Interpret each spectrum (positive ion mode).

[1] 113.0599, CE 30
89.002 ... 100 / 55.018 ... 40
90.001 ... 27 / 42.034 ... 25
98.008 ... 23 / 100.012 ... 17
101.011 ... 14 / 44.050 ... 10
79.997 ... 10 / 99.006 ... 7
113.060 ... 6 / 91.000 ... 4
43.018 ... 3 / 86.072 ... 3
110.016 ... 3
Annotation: Ion formula probably C6H9O2+. May be an in-source fragment. Some main peaks are unassigned, so the spectrum may be mixed. The spectrum may be mixed. RT 354 s.

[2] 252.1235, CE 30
224.092 ... 100 = C11H14NO4+ loss of C2H4 / 196.060 ... 58 = C9H10NO4+ loss of C4H8
252.124 ... 55 = C13H18NO4+ precursor / 225.149 ... 32
57.070 ... 21 = C4H9+ / 195.102 ... 19 = C11H15O3+ loss of C2H3NO
225.095 ... 8 / 109.101 ... 7 = C8H13+
81.070 ... 6 = C6H9+
Annotation: Tentatively CCOC(=O)c1cc(C(=O)OCC)c(C)nc1C (C13H17NO4, [M+H]+). Class: Pyridines and derivatives. Confidence 0.70. RT 355 s.
Chance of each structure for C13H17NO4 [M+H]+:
CCOC(=O)c1cc(C(=O)OCC)c(C)nc1C 70%
diethyl 2-ethylpyridine-3,5-dicarboxylate, CCOC(=O)c1cnc(CC)c(C(=O)OCC)c1 8%
not listed 22%

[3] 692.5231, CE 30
577.517 ... 100 / 95.086 ... 62 = C7H11+
551.504 ... 55 = C35H67O4+ / 83.086 ... 53 = C6H11+
81.070 ... 45 = C6H9+ / 109.101 ... 40 = C8H13+
239.237 ... 30 = C16H31O+ / 123.117 ... 30 = C9H15+
85.101 ... 26 = C6H13+ / 120.967 ... 25
97.101 ... 24 = C7H13+ / 437.205 ... 23
184.074 ... 20 = C5H15NO4P+ / 578.522 ... 19
573.492 ... 18 / 595.464 ... 18
155.011 ... 17 = C3H8O5P+ / 265.255 ... 15
79.054 ... 14 = C6H7+ / 121.102 ... 14 = C9H13+
282.280 ... 13 = C18H36NO+
Annotation: The ion is C37H75NO8P+. Class: Glycerophospholipids. Confidence 0.99. RT 357 s.

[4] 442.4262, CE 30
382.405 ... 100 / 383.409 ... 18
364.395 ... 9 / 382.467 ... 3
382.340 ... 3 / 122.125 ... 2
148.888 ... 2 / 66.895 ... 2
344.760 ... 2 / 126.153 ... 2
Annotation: Ranked ion formulas (unconfirmed): C27H56NO3+ (score 0.61, explains 44%). If right, neutral C27H55NO3, [M+H]+. Under C27H56NO3+: peaks explained: 382.405 C25H52NO+, 364.395 C25H50N+. Precursor loses C2H4O2 to 382.405. RT 367 s.

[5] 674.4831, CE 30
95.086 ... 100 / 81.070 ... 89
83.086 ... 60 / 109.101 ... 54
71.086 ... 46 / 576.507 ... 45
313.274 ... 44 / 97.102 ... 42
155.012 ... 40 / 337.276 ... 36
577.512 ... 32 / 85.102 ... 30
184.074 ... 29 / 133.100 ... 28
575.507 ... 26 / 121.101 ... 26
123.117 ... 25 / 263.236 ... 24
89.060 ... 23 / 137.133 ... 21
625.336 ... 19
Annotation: Probably PA 34:2, C37H69O8P, as [M+H]+. What was isolated is the M+1 isotope of that ion. Confidence 0.84. RT 368 s.

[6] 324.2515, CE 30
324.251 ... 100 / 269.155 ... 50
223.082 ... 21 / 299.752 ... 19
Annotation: The ion is C17H35NNaO3+. This ion alone may not settle the call. RT 369 s.

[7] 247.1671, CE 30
124.087 ... 100 = C6H10N3+ / 225.044 ... 11
107.060 ... 5 / 148.088 ... 5 = C8H10N3+ loss of C4H9N3
229.068 ... 4 / 72.071 ... 4
Annotation: Ion formula probably C12H19N6+. Confidence 0.74. RT 370 s.

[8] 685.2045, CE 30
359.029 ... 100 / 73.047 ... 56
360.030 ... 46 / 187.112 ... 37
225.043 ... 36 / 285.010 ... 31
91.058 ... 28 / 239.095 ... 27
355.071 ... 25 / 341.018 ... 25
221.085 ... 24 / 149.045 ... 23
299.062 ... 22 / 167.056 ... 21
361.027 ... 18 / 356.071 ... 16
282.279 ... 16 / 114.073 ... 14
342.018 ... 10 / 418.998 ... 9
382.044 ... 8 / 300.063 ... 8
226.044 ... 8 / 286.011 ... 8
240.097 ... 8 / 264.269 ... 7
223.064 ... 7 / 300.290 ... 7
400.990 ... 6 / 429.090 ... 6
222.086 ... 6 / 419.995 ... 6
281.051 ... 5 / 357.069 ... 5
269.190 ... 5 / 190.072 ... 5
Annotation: Likely siloxane background ion. Confidence 0.95. The spectrum may be mixed. RT 370 s.

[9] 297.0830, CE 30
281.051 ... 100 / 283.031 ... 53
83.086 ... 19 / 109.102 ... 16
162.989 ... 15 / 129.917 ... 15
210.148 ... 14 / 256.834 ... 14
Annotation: Likely siloxane background ion. This scan alone may not settle the call. Confidence 0.93. RT 371 s.

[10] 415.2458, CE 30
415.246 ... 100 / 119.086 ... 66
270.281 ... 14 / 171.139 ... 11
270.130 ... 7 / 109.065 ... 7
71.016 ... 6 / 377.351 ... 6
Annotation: By mass alone: 171.139 C10H19O2+, 119.086 C9H11+, 109.065 C7H9O+. RT 375 s.

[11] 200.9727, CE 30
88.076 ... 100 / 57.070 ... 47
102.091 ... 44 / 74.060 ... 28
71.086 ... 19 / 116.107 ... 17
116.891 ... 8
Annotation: Unassigned. The spectrum may be mixed. RT 377 s.

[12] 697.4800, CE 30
599.504 ... 100 = C39H67O4+ loss of H3PO4 / 95.086 ... 89 = C7H11+
120.966 ... 87 / 577.519 ... 83 = C37H69O4+
81.070 ... 79 = C6H9+ / 109.101 ... 53 = C8H13+
83.086 ... 38 = C6H11+ / 600.508 ... 33
121.101 ... 32 = C9H13+ / 337.275 ... 30 = C21H37O3+
97.101 ... 27 = C7H13+ / 123.117 ... 27 = C9H15+
135.117 ... 24 = C10H15+ / 93.070 ... 22 = C7H9+
578.524 ... 21 / 119.086 ... 18 = C9H11+
107.086 ... 17 = C8H11+ / 133.102 ... 16 = C10H13+
149.132 ... 16 = C11H17+ / 263.237 ... 16 = C18H31O+
85.101 ... 16 = C6H13+ / 155.010 ... 14 = C3H8O5P+
543.475 ... 14 / 576.506 ... 13
265.253 ... 13 = C18H33O+ / 137.133 ... 13 = C10H17+
147.117 ... 12 = C11H15+ / 239.238 ... 11 = C16H31O+
163.149 ... 11 = C12H19+ / 262.254 ... 10
161.133 ... 10 = C12H17+ / 525.467 ... 9 = C36H61O2+
175.149 ... 9 = C13H19+ / 111.117 ... 9 = C8H15+
98.984 ... 9 = H4O4P+ / 79.054 ... 9 = C6H7+
Annotation: A weak lead: PA 36:4, C39H69O8P, [M+H]+. This scan alone may not settle the call. Confidence 0.53. RT 382 s.

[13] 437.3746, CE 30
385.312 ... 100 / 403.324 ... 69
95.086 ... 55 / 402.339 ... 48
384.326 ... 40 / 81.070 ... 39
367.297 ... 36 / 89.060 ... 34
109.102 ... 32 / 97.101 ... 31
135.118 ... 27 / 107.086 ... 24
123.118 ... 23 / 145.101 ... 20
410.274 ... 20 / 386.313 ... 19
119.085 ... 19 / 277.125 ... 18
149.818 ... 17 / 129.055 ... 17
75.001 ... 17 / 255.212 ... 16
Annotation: By mass alone: 145.101 C11H13+, 135.118 C10H15+, 129.055 C6H9O3+, 123.118 C9H15+, 119.085 C9H11+, 109.102 C8H13+, 107.086 C8H11+, 97.101 C7H13+, 95.086 C7H11+, 89.060 C4H9O2+, 81.070 C6H9+. RT 383 s.

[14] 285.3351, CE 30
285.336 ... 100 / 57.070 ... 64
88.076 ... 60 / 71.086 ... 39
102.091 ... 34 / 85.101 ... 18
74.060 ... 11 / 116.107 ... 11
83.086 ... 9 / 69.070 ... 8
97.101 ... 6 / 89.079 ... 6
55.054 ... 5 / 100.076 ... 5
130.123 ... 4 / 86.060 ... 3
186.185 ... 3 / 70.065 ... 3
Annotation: The ion is C19H42N+. Class: Organonitrogen compounds. What was isolated is the M+1 isotope of that ion. Confidence 0.97. The spectrum may be mixed. RT 385 s.

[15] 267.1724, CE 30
98.984 ... 100 = H4O4P+ / 136.062 ... 5
57.070 ... 4 / 175.793 ... 3
140.011 ... 3 / 83.085 ... 3
Annotation: Tentatively Tributyl phosphate, CCCCOP(=O)(OCCCC)OCCCC or a related isomer (C12H27O4P, [M+H]+). Class: Organic phosphoric acids and derivatives. Confidence 0.59. RT 385 s.
Chance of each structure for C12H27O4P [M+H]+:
Tributyl phosphate, CCCCOP(=O)(OCCCC)OCCCC 46%
Triisobutyl phosphate, CC(C)COP(=O)(OCC(C)C)OCC(C)C 13%
not listed 41%

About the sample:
Organism or sample type: Thermus thermophilus
MS platform: Thermo Orbitrap Exploris 120
Sample metadata: treatment: thermophilic isolate inoculated, 55 C for 48 hours; material: sterilized milk culture; method: positive ion mode; group: thermophile; strain: isolate AR1; chromatography: Reversed phase; ACQUITY UPLC HSS T3 (150 x 2.1mm,1.8um)
Dataset: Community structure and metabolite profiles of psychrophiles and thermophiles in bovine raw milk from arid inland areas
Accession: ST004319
